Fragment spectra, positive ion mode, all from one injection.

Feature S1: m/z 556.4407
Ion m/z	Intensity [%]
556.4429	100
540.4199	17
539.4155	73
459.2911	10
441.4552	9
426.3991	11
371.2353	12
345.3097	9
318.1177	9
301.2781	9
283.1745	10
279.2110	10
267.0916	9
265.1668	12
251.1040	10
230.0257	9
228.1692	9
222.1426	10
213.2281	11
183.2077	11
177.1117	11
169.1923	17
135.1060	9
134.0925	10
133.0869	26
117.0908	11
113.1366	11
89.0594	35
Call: Ion C28H62NO9+, likely [M+NH4]+ of C28H58O9; structure open. RT = 412 s

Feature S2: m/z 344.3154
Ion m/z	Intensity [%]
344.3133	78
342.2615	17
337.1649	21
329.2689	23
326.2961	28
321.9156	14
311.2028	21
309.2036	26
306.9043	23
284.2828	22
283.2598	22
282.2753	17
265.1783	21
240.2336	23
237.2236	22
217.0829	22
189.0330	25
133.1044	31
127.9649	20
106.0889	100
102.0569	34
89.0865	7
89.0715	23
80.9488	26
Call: Tentative composition C20H42NO3+. Some main peaks are unassigned, so the spectrum may be mixed. RT = 412 s

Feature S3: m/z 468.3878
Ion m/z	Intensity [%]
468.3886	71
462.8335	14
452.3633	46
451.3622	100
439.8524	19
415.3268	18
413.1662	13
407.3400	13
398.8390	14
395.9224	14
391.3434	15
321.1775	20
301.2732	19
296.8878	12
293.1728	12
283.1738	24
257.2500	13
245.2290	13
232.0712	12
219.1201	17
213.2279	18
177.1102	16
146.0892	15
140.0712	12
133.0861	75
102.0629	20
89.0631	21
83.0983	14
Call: Tentative composition C24H54NO7+. This scan alone may not settle the call. Some main peaks are unassigned, so the spectrum may be mixed. RT = 411 s

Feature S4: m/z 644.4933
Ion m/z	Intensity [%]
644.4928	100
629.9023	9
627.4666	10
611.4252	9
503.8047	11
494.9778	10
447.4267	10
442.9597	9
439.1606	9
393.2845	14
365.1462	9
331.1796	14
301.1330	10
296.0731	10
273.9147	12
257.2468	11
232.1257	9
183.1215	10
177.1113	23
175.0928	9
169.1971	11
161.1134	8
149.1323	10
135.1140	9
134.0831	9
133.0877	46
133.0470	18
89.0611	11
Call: Tentative composition C32H70NO11+. RT = 411 s

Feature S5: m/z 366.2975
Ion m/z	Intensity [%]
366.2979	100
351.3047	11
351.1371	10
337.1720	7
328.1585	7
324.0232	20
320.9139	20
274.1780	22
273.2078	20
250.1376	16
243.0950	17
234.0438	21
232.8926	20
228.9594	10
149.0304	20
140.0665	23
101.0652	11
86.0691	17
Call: Tentative composition C20H41NNaO3+. This ion alone may not settle the call. Some main peaks are unassigned, so the spectrum may be mixed. RT = 411 s

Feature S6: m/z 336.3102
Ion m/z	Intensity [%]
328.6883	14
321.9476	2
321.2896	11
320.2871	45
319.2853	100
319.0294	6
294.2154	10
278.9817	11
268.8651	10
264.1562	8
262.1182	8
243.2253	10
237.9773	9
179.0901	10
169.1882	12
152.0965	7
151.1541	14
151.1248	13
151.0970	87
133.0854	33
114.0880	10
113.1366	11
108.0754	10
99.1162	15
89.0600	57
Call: Tentatively Triethylene Glycol Monododecyl Ether, CCCCCCCCCCCCOCCOCCOCCO or a related isomer (C18H38O4, [M+NH4]+). This scan alone may not settle the call. RT = 414 s.
Possible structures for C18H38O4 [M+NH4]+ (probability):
- Triethylene Glycol Monododecyl Ether, CCCCCCCCCCCCOCCOCCOCCO (0.56)
- something else (0.44)
Peaks:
- 319.2853 C18H39O4+ (loss of NH3)
- 151.0970 C6H15O4+ (loss of C12H27N)
- 99.1162 C7H15+

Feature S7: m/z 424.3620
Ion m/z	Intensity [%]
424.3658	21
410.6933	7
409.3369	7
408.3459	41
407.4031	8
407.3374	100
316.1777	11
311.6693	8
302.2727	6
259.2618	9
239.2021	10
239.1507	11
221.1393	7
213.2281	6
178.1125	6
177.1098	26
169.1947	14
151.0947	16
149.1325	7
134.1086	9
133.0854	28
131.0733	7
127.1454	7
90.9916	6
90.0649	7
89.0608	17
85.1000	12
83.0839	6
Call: [M+NH4]+ of C22H46O6; probably Laureth-5, CCCCCCCCCCCCOCCOCCOCCOCCOCCO or a near isomer. RT = 412 s.
Possible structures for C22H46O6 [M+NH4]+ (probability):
- Laureth-5, CCCCCCCCCCCCOCCOCCOCCOCCOCCO (0.83)
- something else (0.17)
Peaks:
- 424.3658 C22H50NO6+ precursor
- 407.3374 C22H47O6+ (loss of NH3)
- 259.2618 C16H35O2+ (loss of C6H15NO4)
- 239.1507 C10H23O6+ (loss of C12H27N)
- 169.1947 C12H25+
- 149.1325 C11H17+
- 85.1000 C6H13+

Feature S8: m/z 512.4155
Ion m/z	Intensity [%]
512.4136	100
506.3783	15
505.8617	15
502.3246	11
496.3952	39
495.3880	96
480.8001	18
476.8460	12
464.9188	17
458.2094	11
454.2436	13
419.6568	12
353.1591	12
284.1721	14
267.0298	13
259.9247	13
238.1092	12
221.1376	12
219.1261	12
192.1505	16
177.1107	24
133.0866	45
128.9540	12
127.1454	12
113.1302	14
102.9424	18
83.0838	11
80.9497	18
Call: Tentative composition C26H58NO8+. This scan alone may not settle the call. RT = 414 s

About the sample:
Sample origin: Homo sapiens
Acquired on: maXis
This injection: method: C18 positive ESI, maXis Q-TOF; time: week 9; clinical group: healthy; treatment: personal products resumed; material: skin swab, Armpit
Dataset: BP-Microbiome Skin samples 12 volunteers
